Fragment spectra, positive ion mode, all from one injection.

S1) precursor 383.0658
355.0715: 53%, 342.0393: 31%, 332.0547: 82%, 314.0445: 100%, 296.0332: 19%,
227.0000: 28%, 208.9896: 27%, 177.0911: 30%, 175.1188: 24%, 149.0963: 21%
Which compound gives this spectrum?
Mass differences fit CO to 355.0715. Low-mass fragments fit 149.0963 C10H13O+. No confident formula. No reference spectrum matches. It comes off at 262 s.

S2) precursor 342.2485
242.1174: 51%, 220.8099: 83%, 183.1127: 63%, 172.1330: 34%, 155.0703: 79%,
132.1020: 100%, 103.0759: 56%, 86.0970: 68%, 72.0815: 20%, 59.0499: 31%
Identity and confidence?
Composition C15H36NO7+; not identified further. Likely class: Organooxygen compounds. A better scan would help confirm this. (p = 0.96). It comes off at 261 s.
Peak formulas, by exact mass: 59.0499 C3H7O+; 103.0759 C5H11O2+; 155.0703 C8H11O3+; 172.1330 C9H18NO2+

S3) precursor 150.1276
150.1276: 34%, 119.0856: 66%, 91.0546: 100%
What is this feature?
Composition C10H16N+; not identified further. Likely class: Benzene and substituted derivatives. (p = 1.00). It comes off at 121 s.
Peak formulas, by exact mass: 91.0546 C7H7+ (C3H9N lost); 119.0856 C9H11+ (CH5N lost); 150.1276 precursor

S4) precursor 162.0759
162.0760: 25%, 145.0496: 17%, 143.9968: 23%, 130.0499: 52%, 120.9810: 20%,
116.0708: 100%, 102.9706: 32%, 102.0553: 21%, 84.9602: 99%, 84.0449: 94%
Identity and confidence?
[M+H]+ of C6H11NO4; probably Glutamic acid gamma methyl ester, COC(=O)CCC(N)C(=O)O or a near isomer. Likely class: Carboxylic acids and derivatives. (p = 0.73). It comes off at 54 s.
Chance of each structure for C6H11NO4 [M+H]+: Glutamic acid gamma methyl ester, COC(=O)CCC(N)C(=O)O, p=0.32; not listed, p=0.68
Peak formulas, by exact mass: 84.0449 C4H6NO+ (C2H6O3 lost); 102.0553 C4H8NO2+ (C2H4O2 lost); 116.0708 C5H10NO2+ (CH2O2 lost); 130.0499 C5H8NO3+ (CH4O lost); 145.0496 C6H9O4+ (NH3 lost); 162.0760 precursor

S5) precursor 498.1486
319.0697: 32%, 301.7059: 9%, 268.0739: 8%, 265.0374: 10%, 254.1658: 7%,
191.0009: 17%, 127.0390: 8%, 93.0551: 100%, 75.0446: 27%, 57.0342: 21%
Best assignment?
C15H32NO15S+; most likely C15H28O15S as [M+NH4]+. No structure assigned. Likely class: Glycerolipids. (p = 0.88). It comes off at 111 s.
Peak formulas, by exact mass: 57.0342 C3H5O+; 75.0446 C3H7O2+; 93.0551 C3H9O3+; 127.0390 C6H7O3+; 191.0009 C6H7O5S+; 319.0697 C9H19O10S+

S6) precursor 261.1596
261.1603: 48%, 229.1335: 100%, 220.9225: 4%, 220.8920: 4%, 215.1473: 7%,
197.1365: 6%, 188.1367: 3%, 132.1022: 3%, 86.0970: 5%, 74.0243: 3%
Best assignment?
C15H21N2O2+; most likely C15H20N2O2 as [M+H]+. No structure assigned. (p = 0.72). It comes off at 181 s.
Peak formulas, by exact mass: 86.0970 C5H12N+; 229.1335 C14H17N2O+ (CH4O lost); 261.1603 precursor

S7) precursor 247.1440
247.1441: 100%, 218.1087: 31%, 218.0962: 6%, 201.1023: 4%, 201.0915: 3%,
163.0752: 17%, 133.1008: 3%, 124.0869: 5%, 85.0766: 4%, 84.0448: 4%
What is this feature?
Ion formula probably C14H19N2O2+. Another ion of the same compound would help confirm this. It comes off at 132 s.

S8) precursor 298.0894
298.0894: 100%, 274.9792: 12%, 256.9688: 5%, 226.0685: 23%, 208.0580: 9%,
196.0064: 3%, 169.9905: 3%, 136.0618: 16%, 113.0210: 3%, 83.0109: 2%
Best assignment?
C11H17NNaO7+; most likely C11H17NO7 as [M+Na]+. No structure assigned. It comes off at 126 s.

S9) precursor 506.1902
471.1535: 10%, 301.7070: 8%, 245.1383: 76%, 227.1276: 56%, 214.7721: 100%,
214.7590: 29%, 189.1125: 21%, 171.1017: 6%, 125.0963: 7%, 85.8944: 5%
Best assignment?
Mass differences fit H2O + NH3 to 471.1535. Low-mass fragments fit 171.1017 C9H15O3+, 125.0963 C8H13O+. No confident formula. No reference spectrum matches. It comes off at 321 s.

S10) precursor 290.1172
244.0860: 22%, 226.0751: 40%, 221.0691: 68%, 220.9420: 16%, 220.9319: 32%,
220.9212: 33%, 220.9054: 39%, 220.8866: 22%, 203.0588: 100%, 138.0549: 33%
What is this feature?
Low-mass fragments fit 138.0549 C7H8NO2+. No confident formula. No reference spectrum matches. It comes off at 256 s.

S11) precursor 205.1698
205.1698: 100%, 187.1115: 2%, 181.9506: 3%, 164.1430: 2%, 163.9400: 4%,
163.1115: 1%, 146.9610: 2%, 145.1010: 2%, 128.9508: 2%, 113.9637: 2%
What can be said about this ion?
Ion formula probably C13H21N2+. Another ion of the same compound would help confirm this. It comes off at 272 s.

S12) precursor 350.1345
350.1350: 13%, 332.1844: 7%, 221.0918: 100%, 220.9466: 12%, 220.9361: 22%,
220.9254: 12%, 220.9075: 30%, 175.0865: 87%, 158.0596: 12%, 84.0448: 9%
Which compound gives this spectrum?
Ion formula probably C16H20N3O6+. Another ion of the same compound would help confirm this. (p = 0.74). It comes off at 163 s.
Peak formulas, by exact mass: 84.0448 C4H6NO+; 158.0596 C10H8NO+; 175.0865 C10H11N2O+; 221.0918 C11H13N2O3+; 350.1350 precursor

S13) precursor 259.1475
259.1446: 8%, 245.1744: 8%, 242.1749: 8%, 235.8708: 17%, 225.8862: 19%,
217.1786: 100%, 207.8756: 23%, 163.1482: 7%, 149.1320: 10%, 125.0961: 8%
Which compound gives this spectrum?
Low-mass fragments fit 163.1482 C12H19+, 125.0961 C8H13O+. No confident formula. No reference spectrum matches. It comes off at 141 s.

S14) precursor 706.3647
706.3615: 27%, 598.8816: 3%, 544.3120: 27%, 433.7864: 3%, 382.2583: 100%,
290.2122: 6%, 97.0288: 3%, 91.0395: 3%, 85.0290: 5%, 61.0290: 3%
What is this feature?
Mass differences fit C6H10O5 to 544.3120. Tentative formulas, best first: C33H56NO15+ (57% of fragment height). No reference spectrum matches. It comes off at 243 s.

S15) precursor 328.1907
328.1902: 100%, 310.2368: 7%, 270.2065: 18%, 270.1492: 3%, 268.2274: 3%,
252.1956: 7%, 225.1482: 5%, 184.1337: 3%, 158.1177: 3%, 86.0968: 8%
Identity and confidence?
Low-mass fragments fit 158.1177 C8H16NO2+, 86.0968 C5H12N+. Commonly read as 86.0968 (leucine or isoleucine immonium), though other structures fit. No confident formula. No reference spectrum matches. It comes off at 243 s.

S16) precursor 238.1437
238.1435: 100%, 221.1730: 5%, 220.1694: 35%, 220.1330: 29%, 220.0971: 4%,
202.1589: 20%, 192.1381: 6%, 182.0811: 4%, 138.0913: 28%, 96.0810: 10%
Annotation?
Ion formula probably C13H20NO3+. (p = 0.65). It comes off at 184 s.
Peak formulas, by exact mass: 96.0810 C6H10N+; 138.0913 C8H12NO+; 182.0811 C9H12NO3+ (C4H8 lost); 192.1381 C12H18NO+ (CH2O2 lost); 220.1330 C13H18NO2+ (H2O lost); 238.1435 precursor

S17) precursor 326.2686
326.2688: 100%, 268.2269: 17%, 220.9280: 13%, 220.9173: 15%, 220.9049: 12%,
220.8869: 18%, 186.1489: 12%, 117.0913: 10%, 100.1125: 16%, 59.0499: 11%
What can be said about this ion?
Composition C19H36NO3+; not identified further. A better scan would help confirm this. It comes off at 337 s.

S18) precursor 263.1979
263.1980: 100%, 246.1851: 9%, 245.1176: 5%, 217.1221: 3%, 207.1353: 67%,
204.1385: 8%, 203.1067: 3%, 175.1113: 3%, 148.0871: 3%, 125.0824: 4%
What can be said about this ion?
Mass differences fit C4H8 to 207.1353. Low-mass fragments fit 125.0824 C5H9N4+. No confident formula. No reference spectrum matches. It comes off at 283 s.

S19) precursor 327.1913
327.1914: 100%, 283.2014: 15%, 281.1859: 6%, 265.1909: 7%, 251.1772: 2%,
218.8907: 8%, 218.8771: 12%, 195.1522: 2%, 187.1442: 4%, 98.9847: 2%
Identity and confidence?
Ion formula probably C16H27N2O5+. Another ion of the same compound would help confirm this. It comes off at 230 s.

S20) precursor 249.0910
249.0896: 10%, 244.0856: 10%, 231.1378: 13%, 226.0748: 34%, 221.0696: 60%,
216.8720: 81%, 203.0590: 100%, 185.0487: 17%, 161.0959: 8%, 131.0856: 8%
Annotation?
No confident formula. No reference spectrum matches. It comes off at 256 s.

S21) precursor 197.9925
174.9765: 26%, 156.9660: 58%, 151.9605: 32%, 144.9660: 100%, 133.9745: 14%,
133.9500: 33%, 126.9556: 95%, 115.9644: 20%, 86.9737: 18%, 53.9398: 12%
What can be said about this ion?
Reads as inorganic or metal-containing ion. (p = 0.80). It comes off at 97 s.

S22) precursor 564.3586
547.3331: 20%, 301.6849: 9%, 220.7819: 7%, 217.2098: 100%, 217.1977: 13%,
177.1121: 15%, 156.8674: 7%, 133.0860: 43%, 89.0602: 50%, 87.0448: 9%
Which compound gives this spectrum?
Composition C24H54NO13+; not identified further. Likely class: Organooxygen compounds. (p = 0.96). It comes off at 236 s.
Peak formulas, by exact mass: 87.0448 C4H7O2+; 89.0602 C4H9O2+; 133.0860 C6H13O3+; 177.1121 C8H17O4+; 547.3331 C24H51O13+ (NH3 lost)

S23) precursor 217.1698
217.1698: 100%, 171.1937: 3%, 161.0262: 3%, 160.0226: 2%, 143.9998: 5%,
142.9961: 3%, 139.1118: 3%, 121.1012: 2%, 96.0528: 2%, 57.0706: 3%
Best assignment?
Low-mass fragments fit 121.1012 C9H13+. No confident formula. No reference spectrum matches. It comes off at 276 s.

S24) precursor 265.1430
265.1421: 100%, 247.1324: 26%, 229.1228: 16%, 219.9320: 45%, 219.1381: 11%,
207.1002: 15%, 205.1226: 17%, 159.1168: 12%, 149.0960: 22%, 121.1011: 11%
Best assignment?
Mass differences fit H2O to 247.1324, 2 H2O to 229.1228, CH2O2 to 219.1381, C2H4O2 to 205.1226. Low-mass fragments fit 159.1168 C12H15+, 149.0960 C10H13O+, 121.1011 C9H13+. No confident formula. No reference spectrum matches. It comes off at 308 s.

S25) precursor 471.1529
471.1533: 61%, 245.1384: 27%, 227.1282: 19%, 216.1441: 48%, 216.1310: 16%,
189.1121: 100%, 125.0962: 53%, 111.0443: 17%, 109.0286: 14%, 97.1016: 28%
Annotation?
Tentatively the lipid SQMG 9:1;O2 (C18H32O13S, [M+H-H2O]+). (p = 0.76). It comes off at 320 s.
Peak formulas, by exact mass: 97.1016 C7H13+; 109.0286 C6H5O2+; 111.0443 C6H7O2+; 125.0962 C8H13O+; 189.1121 C9H17O4+; 227.1282 C12H19O4+; 245.1384 C12H21O5+; 471.1533 precursor

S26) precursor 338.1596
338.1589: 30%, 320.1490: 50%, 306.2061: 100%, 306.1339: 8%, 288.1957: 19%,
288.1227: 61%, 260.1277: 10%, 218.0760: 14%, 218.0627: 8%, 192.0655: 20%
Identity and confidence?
C17H24NO6+; most likely C17H23NO6 as [M+H]+. No structure assigned. (p = 0.96). It comes off at 320 s.
Peak formulas, by exact mass: 192.0655 C10H10NO3+; 260.1277 C15H18NO3+ (C2H6O3 lost); 288.1227 C16H18NO4+ (CH6O2 lost); 306.1339 C16H20NO5+ (CH4O lost); 320.1490 C17H22NO5+ (H2O lost); 338.1589 precursor

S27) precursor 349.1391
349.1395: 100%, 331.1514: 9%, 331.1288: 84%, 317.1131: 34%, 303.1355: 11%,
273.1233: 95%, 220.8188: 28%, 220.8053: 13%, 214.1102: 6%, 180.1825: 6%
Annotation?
Ion formula probably C17H21N2O6+. (p = 0.69). It comes off at 134 s.
Peak formulas, by exact mass: 273.1233 C15H17N2O3+ (C2H4O3 lost); 317.1131 C16H17N2O5+ (CH4O lost); 331.1288 C17H19N2O5+ (H2O lost); 349.1395 precursor

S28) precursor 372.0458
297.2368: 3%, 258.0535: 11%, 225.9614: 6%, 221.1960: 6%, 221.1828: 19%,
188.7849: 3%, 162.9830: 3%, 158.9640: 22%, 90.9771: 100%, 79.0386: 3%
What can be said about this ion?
Reads as inorganic or metal-containing ion. (p = 0.80). It comes off at 38 s.

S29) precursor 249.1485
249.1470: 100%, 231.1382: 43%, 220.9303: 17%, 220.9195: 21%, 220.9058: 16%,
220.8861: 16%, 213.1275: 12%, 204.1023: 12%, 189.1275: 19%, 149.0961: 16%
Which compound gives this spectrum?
Mass differences fit H2O to 231.1382, 2 H2O to 213.1275, C2H4O2 to 189.1275. Low-mass fragments fit 149.0961 C10H13O+. No confident formula. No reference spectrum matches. It comes off at 301 s.

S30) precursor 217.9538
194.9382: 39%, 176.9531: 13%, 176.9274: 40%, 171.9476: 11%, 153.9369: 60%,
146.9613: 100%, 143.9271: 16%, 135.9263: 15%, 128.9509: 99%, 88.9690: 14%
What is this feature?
Reads as inorganic or metal-containing ion. (p = 0.80). It comes off at 122 s.

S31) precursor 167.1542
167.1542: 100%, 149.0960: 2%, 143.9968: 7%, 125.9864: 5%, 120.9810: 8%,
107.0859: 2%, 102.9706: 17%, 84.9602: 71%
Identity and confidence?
Ion formula probably C10H19N2+. Another ion of the same compound would help confirm this. It comes off at 173 s.

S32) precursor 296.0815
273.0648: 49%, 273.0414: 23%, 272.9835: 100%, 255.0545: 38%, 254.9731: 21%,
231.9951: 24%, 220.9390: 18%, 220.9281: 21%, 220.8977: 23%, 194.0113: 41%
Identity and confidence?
Probably not a sample metabolite as such: iron adduct ion, FeC9H23N3O2Cl+. (p = 0.65). It comes off at 260 s.

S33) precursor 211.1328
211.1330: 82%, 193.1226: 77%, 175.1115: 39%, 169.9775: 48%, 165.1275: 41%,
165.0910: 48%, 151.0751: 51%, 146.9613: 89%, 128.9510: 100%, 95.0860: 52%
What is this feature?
C12H19O3+; most likely C12H18O3 as [M+H]+. No structure assigned. (p = 0.85). It comes off at 277 s.
Chance of each structure for C12H18O3 [M+H]+: Jasmonic acid, CCC=CCC1C(=O)CCC1CC(=O)O, p=0.17; not listed, p=0.83
Peak formulas, by exact mass: 95.0860 C7H11+; 151.0751 C9H11O2+ (C3H8O lost); 165.0910 C10H13O2+ (C2H6O lost); 165.1275 C11H17O+ (CH2O2 lost); 175.1115 C12H15O+ (2 H2O lost); 193.1226 C12H17O2+ (H2O lost); 211.1330 precursor

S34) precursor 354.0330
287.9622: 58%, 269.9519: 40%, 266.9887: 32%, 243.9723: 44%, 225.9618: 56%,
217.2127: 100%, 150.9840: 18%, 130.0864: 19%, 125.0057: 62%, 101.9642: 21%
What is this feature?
Reads as inorganic or metal-containing ion. (p = 0.80). It comes off at 289 s.

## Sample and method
Source given for the study: environmental samples
Material: algae extract
Method: laboratory 8
Extract: PPL solid-phase extraction
Study: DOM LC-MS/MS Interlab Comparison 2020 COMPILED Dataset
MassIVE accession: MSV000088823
